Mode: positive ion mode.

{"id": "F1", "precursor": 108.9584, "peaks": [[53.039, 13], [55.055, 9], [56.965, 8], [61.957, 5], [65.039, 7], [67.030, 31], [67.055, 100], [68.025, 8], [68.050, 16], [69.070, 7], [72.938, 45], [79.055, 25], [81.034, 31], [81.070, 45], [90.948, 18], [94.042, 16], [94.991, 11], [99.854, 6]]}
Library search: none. No formula scored well. Losses from the precursor: H2O to 90.948, 2 H2O to 72.938. Retention time: 11 s.

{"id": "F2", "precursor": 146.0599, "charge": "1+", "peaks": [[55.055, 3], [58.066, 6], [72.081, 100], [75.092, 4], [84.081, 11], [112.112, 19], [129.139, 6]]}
Best ion formula, uncertain: C9H8NO+. Much of the strong signal is not assigned to this ion. Retention time: 87 s.

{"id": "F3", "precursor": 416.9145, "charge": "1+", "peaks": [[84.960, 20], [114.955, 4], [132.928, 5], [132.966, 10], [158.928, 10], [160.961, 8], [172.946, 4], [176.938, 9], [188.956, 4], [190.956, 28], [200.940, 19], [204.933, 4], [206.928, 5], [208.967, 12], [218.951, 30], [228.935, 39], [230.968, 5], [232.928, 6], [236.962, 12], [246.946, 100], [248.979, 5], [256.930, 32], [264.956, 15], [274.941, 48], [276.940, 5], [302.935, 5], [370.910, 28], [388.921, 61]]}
Likely inorganic or metal-containing ion. Retention time: 95 s.

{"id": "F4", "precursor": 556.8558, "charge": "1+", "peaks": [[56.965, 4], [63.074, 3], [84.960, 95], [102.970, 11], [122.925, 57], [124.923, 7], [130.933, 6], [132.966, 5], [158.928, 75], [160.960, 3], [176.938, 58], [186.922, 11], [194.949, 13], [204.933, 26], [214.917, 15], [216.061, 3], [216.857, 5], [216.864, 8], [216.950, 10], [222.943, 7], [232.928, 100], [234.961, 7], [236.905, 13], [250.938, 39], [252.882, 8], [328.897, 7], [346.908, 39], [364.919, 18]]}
Likely inorganic or metal-containing ion. Retention time: 105 s.

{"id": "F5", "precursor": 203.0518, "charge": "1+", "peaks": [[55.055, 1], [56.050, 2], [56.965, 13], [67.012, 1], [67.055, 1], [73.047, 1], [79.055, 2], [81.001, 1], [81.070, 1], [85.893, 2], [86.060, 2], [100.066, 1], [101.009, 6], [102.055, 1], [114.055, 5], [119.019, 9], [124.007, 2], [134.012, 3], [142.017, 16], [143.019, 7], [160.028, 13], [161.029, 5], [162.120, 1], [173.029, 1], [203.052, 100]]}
Best ion formula, uncertain: C6H12NaO6+. This scan alone may not settle the call. Retention time: 116 s.

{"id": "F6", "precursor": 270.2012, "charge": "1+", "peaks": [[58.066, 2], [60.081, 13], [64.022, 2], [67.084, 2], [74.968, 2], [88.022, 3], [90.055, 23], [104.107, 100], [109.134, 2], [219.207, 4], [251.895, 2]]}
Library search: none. No formula scored well. Low-mass fragments fit 104.107 C5H14NO+, 60.081 C3H10N+. Retention time: 121 s.

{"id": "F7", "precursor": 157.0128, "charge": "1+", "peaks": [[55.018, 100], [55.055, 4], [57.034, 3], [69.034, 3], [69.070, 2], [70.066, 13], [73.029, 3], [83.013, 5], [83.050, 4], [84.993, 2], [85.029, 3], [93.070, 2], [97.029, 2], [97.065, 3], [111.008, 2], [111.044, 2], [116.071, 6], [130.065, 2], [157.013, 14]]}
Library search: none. No formula scored well. Low-mass fragments fit 55.018 C3H3O+. Retention time: 129 s.

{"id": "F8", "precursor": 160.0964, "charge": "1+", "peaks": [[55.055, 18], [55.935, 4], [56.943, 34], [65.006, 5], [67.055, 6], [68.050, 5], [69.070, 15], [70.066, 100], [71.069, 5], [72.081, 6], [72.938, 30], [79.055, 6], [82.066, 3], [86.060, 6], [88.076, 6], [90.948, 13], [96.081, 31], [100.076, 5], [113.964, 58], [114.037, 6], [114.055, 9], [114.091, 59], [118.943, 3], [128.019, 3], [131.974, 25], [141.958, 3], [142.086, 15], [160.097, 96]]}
C7H14NO3+; most likely C7H13NO3 as [M+H]+. No structure assigned. Retention time: 129 s.
Candidates for C7H13NO3 [M+H]+, with the chance of each: Medicanine, O=C(O)C1CCN1CCCO (39%) | 1-(2-hydroxyethyl)pyrrolidine-2-carboxylic acid, O=C(O)C1CCCN1CCO (6%) | 1-(1-hydroxyethyl)pyrrolidine-2-carboxylic acid, CC(O)N1CCCC1C(=O)O (5%) | other (50%)
Peaks: m/z 160.097 precursor | m/z 142.086 C7H12NO2+ (loss of H2O) | m/z 114.091 C6H12NO+ (loss of CH2O2) | m/z 114.055 C5H8NO2+ (loss of C2H6O) | m/z 100.076 C5H10NO+ (loss of C2H4O2) | m/z 96.081 C6H10N+ (loss of CH2O2 + H2O) | m/z 88.076 C4H10NO+ (loss of C3H4O2) | m/z 86.060 C4H8NO+ (loss of C3H6O2) | m/z 79.055 C6H7+ (loss of CH7NO3) | m/z 72.081 C4H10N+ (loss of C3H4O3) | m/z 70.066 C4H8N+ (loss of C3H6O3) | m/z 69.070 C5H9+ (loss of C2H5NO3) | m/z 68.050 C4H6N+ (loss of C3H8O3) | m/z 67.055 C5H7+ (loss of C2H7NO3) | m/z 55.055 C4H7+

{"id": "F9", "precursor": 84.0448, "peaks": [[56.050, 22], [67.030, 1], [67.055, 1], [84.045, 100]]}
Best ion formula, uncertain: C4H6NO+. Retention time: 139 s.
Peaks: m/z 84.045 precursor | m/z 56.050 C3H6N+ (loss of CO)

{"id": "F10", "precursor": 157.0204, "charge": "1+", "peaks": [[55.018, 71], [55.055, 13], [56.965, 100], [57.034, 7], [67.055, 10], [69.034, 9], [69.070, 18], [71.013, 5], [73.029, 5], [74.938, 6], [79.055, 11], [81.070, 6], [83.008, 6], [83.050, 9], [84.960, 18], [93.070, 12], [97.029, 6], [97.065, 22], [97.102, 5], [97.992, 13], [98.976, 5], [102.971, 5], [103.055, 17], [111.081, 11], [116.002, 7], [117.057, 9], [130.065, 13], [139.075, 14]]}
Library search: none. No formula scored well. Low-mass fragments fit 97.029 C5H5O2+, 83.050 C5H7O+, 79.055 C6H7+. Retention time: 158 s.

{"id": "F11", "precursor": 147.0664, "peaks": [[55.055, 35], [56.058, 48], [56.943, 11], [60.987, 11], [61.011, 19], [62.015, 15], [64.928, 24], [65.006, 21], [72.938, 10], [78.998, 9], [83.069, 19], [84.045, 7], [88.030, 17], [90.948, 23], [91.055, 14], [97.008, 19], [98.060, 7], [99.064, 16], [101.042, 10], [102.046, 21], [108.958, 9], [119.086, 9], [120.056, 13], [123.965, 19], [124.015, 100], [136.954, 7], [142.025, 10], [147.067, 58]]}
Ion formula C6H12NOS+; adduct and structure open. What was isolated is the M+1 isotope of that ion. Retention time: 207 s.

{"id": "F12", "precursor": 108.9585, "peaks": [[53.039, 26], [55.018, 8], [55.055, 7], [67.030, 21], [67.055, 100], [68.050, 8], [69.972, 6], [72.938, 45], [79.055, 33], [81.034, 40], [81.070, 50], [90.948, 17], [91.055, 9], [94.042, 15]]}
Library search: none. No formula scored well. Losses from the precursor: H2O to 90.948, 2 H2O to 72.938. Retention time: 207 s.

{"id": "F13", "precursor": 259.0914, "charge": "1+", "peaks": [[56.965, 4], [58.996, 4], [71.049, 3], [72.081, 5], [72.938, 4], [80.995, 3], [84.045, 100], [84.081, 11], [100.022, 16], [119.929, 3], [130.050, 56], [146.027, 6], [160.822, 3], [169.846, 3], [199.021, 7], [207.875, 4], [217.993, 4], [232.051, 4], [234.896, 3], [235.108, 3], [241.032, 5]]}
Best ion formula, uncertain: C10H15N2O6+. This spectrum alone may not be enough to confirm it. Retention time: 252 s.
Peaks: m/z 130.050 C5H8NO3+ | m/z 84.081 C5H10N+ | m/z 84.045 C4H6NO+ | m/z 72.081 C4H10N+

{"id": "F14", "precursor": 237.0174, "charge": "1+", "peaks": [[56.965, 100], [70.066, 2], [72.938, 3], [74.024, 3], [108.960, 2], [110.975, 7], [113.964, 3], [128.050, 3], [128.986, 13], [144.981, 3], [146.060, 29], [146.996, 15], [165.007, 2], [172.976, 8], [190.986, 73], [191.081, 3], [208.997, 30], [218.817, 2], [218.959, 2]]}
Likely inorganic or metal-containing ion. Retention time: 256 s.

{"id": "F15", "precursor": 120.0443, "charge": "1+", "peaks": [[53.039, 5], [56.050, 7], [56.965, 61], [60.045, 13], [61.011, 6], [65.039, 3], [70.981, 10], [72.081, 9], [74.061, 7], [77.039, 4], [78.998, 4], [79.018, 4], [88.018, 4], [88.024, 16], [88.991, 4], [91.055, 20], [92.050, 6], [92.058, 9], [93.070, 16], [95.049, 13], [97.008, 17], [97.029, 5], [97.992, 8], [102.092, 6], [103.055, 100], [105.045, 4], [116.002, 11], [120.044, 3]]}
Best ion formula, uncertain: C7H6NO+. This spectrum alone may not be enough to confirm it. Much of the strong signal is not assigned to this ion. Retention time: 268 s.

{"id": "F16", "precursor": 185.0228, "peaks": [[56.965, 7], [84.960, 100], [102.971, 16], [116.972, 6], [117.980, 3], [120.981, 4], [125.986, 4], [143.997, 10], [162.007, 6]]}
Likely calcium adduct ion: CaC5H9N2O3+. Retention time: 303 s.

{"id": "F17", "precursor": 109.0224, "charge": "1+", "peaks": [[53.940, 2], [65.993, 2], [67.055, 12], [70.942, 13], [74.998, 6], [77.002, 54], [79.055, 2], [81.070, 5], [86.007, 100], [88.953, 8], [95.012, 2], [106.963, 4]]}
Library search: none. No formula scored well. Retention time: 306 s.

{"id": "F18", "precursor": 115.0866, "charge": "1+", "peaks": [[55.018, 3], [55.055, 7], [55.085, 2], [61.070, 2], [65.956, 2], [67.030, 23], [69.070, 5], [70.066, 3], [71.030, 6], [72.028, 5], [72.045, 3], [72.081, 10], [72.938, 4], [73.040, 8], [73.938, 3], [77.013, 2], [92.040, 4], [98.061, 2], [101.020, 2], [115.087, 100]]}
C5H11N2O+; most likely C5H10N2O as [M+H]+. No structure assigned. Retention time: 310 s.
Candidates for C5H10N2O [M+H]+, with the chance of each: 1,3-diazepan-2-one, O=C1NCCCCN1 (24%) | other (76%)
Peaks: m/z 115.087 precursor | m/z 98.061 C5H8NO+ (loss of NH3) | m/z 73.040 C2H5N2O+ (loss of C3H6) | m/z 72.081 C4H10N+ (loss of HNCO) | m/z 72.045 C3H6NO+ (loss of C2H5N) | m/z 70.066 C4H8N+ (loss of CH3NO) | m/z 67.030 C3H3N2+ (loss of C2H8O) | m/z 55.055 C4H7+ (loss of CH4N2O) | m/z 55.018 C3H3O+ (loss of C2H8N2)

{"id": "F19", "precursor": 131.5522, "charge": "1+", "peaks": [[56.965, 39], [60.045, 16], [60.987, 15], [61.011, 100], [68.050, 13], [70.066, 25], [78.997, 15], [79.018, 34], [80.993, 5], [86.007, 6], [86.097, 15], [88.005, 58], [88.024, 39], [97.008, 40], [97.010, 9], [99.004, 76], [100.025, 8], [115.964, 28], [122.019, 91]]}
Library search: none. No formula scored well. Retention time: 313 s.

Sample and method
Species: Arabidopsis thaliana
Instrument: Q Exactive
Study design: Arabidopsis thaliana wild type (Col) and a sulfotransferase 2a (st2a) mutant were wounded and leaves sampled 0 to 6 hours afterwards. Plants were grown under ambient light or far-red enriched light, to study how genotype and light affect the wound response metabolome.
This injection: material: leaves; extract: methanol-water (1:1); treatment: wounding; setting: far-red enriched light; genotype: wild type (Col); method: C18 reverse phase, positive ESI, Q Exactive; time: 1 h after wounding
Data set: Athaliana WT mutant 0-6h positive mode
Accession: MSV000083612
